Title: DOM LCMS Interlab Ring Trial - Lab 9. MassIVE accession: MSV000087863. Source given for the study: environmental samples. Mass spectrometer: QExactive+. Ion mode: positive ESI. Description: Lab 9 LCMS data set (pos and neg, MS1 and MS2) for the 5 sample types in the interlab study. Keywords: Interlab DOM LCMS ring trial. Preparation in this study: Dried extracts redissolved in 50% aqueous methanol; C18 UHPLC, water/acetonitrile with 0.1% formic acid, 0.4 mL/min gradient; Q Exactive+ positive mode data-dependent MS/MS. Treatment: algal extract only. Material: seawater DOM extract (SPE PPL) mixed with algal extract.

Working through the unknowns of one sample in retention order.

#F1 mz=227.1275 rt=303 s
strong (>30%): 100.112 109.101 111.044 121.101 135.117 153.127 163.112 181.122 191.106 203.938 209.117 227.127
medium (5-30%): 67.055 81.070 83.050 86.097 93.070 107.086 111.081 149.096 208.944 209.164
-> Neutral losses: 2 H2O to 191.106, CH2O2 to 181.122, CH2O2 + H2O to 163.112, C2H2O3 to 153.127. By mass alone: 163.112 C11H15O+, 153.127 C10H17O+, 149.096 C10H13O+, 135.117 C10H15+, 121.101 C9H13+, 111.081 C7H11O+, 111.044 C6H7O2+, 109.101 C8H13+, 107.086 C8H11+, 93.070 C7H9+, 86.097 C5H12N+, 83.050 C5H7O+, 81.070 C6H9+. Often a marker: 86.097 (leucine or isoleucine immonium); isomers are possible. No formula scored well. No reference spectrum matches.

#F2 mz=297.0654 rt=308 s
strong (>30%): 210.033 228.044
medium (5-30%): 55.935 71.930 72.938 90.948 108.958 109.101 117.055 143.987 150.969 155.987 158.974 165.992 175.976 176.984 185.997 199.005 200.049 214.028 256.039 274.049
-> Probably not a sample metabolite as such: iron adduct ion, FeC12H19NO4+.

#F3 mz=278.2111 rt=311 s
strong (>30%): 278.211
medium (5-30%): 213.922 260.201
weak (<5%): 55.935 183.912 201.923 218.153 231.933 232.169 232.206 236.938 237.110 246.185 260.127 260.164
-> C17H28NO2+; most likely C17H27NO2 as [M+H]+. No structure assigned.
Structure candidates for C17H27NO2 [M+H]+, most likely first: Venlafaxine, COc1ccc(C(CN(C)C)C2(O)CCCCC2)cc1 (0.39); CC1CC(=O)C23CCCN(C)CCC=C2C(O)CC3C1 (0.13); CC1CC(O)C23CC4CN(C)CCC4C2C(=O)CC3C1 (0.11); something else (0.37)
Peaks: 218.153 C14H20NO+ (C3H8O lost); 232.169 C15H22NO+ (C2H6O lost); 232.206 C16H26N+ (CH2O2 lost); 246.185 C16H24NO+ (CH4O lost); 260.201 C17H26NO+ (H2O lost); 278.211 C17H28NO2+ precursor

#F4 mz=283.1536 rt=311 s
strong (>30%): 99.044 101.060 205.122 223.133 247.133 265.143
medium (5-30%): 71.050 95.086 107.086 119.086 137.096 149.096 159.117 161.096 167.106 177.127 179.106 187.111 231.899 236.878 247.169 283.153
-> C15H23O5+; most likely C15H22O5 as [M+H]+. No structure assigned.
Structure candidates for C15H22O5 [M+H]+, most likely first: 2,5,8,11,14-Pentadecanepentone, CC(=O)CCC(=O)CCC(=O)CCC(=O)CCC(C)=O (0.07); CC1CCC2C(C)(C=O)OC3OC4(C)CCC1C32OO4 (0.05); artemisinin, CC1CCC2C(C)C(=O)OC3OC4(C)CCC1C32OO4 (0.05); something else (0.83)
Peaks: 71.050 C4H7O+; 95.086 C7H11+; 99.044 C5H7O2+; 101.060 C5H9O2+; 107.086 C8H11+; 119.086 C9H11+; 137.096 C9H13O+; 149.096 C10H13O+; 159.117 C12H15+; 161.096 C11H13O+; 167.106 C10H15O2+; 177.127 C12H17O+; 179.106 C11H15O2+; 187.111 C13H15O+ (C2H8O4 lost); 205.122 C13H17O2+ (C2H6O3 lost); 223.133 C13H19O3+ (C2H4O2 lost); 247.133 C15H19O3+ (2 H2O lost); 265.143 C15H21O4+ (H2O lost); 283.153 C15H23O5+ precursor

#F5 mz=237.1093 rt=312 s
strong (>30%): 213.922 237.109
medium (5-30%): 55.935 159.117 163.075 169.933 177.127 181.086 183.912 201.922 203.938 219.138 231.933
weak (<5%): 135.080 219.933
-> Composition C11H18NaO4+; not identified further. This ion alone may not settle the call.

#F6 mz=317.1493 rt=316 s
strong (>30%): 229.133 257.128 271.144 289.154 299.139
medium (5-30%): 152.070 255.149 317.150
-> C17H21N2O4+; most likely C17H20N2O4 as [M+H]+. No structure assigned. Class: Tetrapyrroles and derivatives.
Structure candidates for C17H20N2O4 [M+H]+, most likely first: CCC1=C(C)C(=O)NC1=Cc1[nH]c(C=O)c(CCC(=O)O)c1C (in silico) (0.11); CCC1=C(C)C(=Cc2[nH]c(C=O)c(CCC(=O)O)c2C)NC1=O (in silico) (0.05); something else (0.84)
Peaks: 152.070 C8H10NO2+; 229.133 C14H17N2O+ (C3H4O3 lost); 255.149 C16H19N2O+ (CH2O3 lost); 257.128 C15H17N2O2+ (C2H4O2 lost); 271.144 C16H19N2O2+ (CH2O2 lost); 289.154 C16H21N2O3+ (CO lost); 299.139 C17H19N2O3+ (H2O lost); 317.150 C17H21N2O4+ precursor

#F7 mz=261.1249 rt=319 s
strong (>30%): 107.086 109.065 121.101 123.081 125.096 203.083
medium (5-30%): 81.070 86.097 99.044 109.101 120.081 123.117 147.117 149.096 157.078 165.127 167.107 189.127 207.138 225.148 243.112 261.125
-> Formula candidates: C12H22O4P+ (score 0.78, explains 83%); C13H22ClO3+ (score 0.11, explains 93%). The first would be C12H21O4P as [M+H]+. If C12H22O4P+: peaks explained: 203.083 C9H16O3P+, 165.127 C11H17O+, 149.096 C10H13O+, 147.117 C11H15+, 125.096 C8H13O+, 123.117 C9H15+, 123.081 C8H11O+, 121.101 C9H13+, 109.101 C8H13+, 109.065 C7H9O+, 107.086 C8H11+, 81.070 C6H9+. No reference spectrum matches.

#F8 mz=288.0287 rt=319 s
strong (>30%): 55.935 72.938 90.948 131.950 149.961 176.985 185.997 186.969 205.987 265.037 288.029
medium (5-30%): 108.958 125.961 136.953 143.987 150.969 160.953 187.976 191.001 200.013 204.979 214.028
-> Likely inorganic or metal-containing ion.

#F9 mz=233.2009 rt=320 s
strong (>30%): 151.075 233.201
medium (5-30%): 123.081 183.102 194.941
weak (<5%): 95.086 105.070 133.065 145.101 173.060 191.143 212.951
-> By mass alone: 105.070 C8H9+, 95.086 C7H11+. No formula scored well. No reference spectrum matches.

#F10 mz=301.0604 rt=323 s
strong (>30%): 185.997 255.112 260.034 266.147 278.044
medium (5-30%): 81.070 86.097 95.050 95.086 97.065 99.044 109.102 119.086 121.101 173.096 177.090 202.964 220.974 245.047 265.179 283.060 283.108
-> By mass alone: 121.101 C9H13+, 119.086 C9H11+, 109.102 C8H13+, 99.044 C5H7O2+, 97.065 C6H9O+, 95.086 C7H11+, 95.050 C6H7O+, 86.097 C5H12N+, 81.070 C6H9+. Often a marker: 86.097 (leucine or isoleucine immonium); isomers are possible. No formula scored well. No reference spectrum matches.

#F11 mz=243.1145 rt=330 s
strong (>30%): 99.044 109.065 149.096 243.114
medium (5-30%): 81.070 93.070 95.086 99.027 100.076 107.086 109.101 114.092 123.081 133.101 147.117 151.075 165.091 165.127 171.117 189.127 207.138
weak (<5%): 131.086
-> Tentative composition C13H20ClO2+. This spectrum alone may not be enough to confirm it.
Peaks: 81.070 C6H9+; 93.070 C7H9+; 95.086 C7H11+; 99.044 C5H7O2+; 107.086 C8H11+; 109.065 C7H9O+; 109.101 C8H13+; 123.081 C8H11O+; 131.086 C10H11+; 133.101 C10H13+; 147.117 C11H15+ (C2H5ClO2 lost); 149.096 C10H13O+ (C3H7ClO lost); 151.075 C9H11O2+ (C4H9Cl lost); 165.091 C10H13O2+ (C3H7Cl lost); 165.127 C11H17O+ (C2H3ClO lost); 171.117 C13H15+ (H5ClO2 lost); 189.127 C13H17O+ (H3ClO lost); 207.138 C13H19O2+ (HCl lost); 243.114 C13H20ClO2+ precursor

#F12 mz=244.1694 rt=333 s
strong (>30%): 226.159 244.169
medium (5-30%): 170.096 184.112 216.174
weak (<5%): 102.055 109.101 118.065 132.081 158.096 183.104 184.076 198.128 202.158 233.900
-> C16H22NO+; most likely C16H21NO as [M+H]+. No structure assigned.
Structure candidates for C16H21NO [M+H]+, most likely first: 3-anilino-1,7,7-trimethylbicyclo[2.2.1]heptan-2-one, CC12CCC(C(Nc3ccccc3)C1=O)C2(C)C (0.08); CC12CCC(C(c3ccccc3N)C1=O)C2(C)C (in silico) (0.03); something else (0.89)
Peaks: 109.101 C8H13+; 118.065 C8H8N+; 132.081 C9H10N+; 158.096 C11H12N+ (C5H10O lost); 170.096 C12H12N+ (C4H10O lost); 184.112 C13H14N+ (C3H8O lost); 198.128 C14H16N+ (C2H6O lost); 202.158 C14H20N+ (C2H2O lost); 216.174 C15H22N+ (CO lost); 226.159 C16H20N+ (H2O lost); 244.169 C16H22NO+ precursor

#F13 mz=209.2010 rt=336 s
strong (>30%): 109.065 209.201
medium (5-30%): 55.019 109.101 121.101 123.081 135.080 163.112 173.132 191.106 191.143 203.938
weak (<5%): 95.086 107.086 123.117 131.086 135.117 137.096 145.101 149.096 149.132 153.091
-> By mass alone: 149.132 C11H17+, 135.117 C10H15+, 123.117 C9H15+, 121.101 C9H13+, 109.101 C8H13+, 107.086 C8H11+, 95.086 C7H11+. No formula scored well. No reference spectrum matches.

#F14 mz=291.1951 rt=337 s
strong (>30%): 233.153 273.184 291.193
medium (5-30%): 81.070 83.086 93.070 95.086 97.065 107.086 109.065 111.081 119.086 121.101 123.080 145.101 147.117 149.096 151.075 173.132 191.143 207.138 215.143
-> By mass alone: 173.132 C13H17+, 149.096 C10H13O+, 147.117 C11H15+, 123.080 C8H11O+, 121.101 C9H13+, 119.086 C9H11+, 111.081 C7H11O+, 109.065 C7H9O+, 107.086 C8H11+, 97.065 C6H9O+, 95.086 C7H11+, 93.070 C7H9+, 83.086 C6H11+, 81.070 C6H9+. No formula scored well. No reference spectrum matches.

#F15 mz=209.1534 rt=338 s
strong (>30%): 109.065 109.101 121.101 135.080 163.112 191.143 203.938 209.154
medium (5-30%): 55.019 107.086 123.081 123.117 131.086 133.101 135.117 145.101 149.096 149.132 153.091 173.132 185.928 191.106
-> C13H21O2+; most likely C13H20O2 as [M+H]+. No structure assigned.
Peaks: 55.019 C3H3O+; 107.086 C8H11+; 109.065 C7H9O+; 109.101 C8H13+; 121.101 C9H13+ (C4H8O2 lost); 123.081 C8H11O+ (C5H10O lost); 123.117 C9H15+ (C4H6O2 lost); 131.086 C10H11+ (C3H10O2 lost); 133.101 C10H13+ (C3H8O2 lost); 135.080 C9H11O+ (C4H10O lost); 135.117 C10H15+ (C3H6O2 lost); 145.101 C11H13+ (C2H8O2 lost); 149.096 C10H13O+ (C3H8O lost); 149.132 C11H17+ (C2H4O2 lost); 153.091 C9H13O2+ (C4H8 lost); 163.112 C11H15O+ (C2H6O lost); 173.132 C13H17+ (2 H2O lost); 191.143 C13H19O+ (H2O lost); 209.154 C13H21O2+ precursor

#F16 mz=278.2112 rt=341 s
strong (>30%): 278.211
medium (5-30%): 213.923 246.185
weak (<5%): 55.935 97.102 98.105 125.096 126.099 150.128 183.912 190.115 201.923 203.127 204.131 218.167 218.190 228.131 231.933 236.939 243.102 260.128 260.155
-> Tentative composition C17H28NO2+.

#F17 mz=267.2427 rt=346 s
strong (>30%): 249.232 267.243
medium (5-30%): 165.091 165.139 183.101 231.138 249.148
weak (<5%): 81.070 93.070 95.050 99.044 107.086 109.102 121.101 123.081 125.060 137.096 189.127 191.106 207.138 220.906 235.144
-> Neutral losses: H2O to 249.232. Formula candidates: C16H31N2O+ (score 0.94, explains 53%). If C16H31N2O+: peaks explained: 249.232 C16H29N2+, 165.139 C10H17N2+, 137.096 C9H13O+, 123.081 C8H11O+, 121.101 C9H13+, 109.102 C8H13+, 107.086 C8H11+, 95.050 C6H7O+, 93.070 C7H9+, 81.070 C6H9+. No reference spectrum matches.

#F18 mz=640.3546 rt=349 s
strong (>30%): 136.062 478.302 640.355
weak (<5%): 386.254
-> Tentative composition C30H50N5O10+.
Peaks: 136.062 C5H6N5+; 386.254 C20H36NO6+; 640.355 C30H50N5O10+ precursor

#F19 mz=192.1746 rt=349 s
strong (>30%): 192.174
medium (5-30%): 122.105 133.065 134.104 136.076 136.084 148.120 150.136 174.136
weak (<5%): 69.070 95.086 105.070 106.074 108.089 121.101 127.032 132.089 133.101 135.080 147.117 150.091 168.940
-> Tentative composition C13H22N+. This spectrum alone may not be enough to confirm it.

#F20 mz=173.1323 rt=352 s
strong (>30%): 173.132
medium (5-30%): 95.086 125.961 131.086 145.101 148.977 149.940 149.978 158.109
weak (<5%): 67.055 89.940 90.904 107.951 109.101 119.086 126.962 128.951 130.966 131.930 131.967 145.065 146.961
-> Tentative composition C13H17+.

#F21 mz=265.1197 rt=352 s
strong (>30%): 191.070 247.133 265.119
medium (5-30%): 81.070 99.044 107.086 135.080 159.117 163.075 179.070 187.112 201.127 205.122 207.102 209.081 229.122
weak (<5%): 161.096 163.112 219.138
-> Composition C13H22KO3+; not identified further. This ion alone may not settle the call. Some main peaks are unassigned, so the spectrum may be mixed.

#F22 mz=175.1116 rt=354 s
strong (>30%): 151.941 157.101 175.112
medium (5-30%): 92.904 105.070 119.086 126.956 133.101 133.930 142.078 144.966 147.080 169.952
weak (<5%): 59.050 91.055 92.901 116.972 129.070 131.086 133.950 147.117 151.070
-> Composition C12H15O+; not identified further.
